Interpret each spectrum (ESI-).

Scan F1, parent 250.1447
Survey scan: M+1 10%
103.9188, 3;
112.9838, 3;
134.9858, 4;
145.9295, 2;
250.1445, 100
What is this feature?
Likely inorganic or metal-containing ion. This scan alone may not settle the call. Retention time: 20.9 min. CE 21.5.

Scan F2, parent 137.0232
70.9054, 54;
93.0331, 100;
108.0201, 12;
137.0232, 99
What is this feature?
Likely inorganic or metal-containing ion. This scan alone may not settle the call. Retention time: 20.9 min. CE 21.5.

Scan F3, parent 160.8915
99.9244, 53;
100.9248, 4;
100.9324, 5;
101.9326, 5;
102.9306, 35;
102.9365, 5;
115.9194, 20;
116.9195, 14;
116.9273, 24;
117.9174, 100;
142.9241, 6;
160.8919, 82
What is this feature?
Likely inorganic or metal-containing ion. The spectrum may be mixed. Retention time: 20.9 min. CE 21.5.

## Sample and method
Organism or sample type: Solanum lycopersicum
Mass spectrometer: Thermo Q Exactive Plus Orbitrap
Treatment: control (no waterlogging)
Method: C30 reversed phase, negative mode
Extract: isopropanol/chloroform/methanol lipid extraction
Material: roots
Strain: Moneymaker
Sample: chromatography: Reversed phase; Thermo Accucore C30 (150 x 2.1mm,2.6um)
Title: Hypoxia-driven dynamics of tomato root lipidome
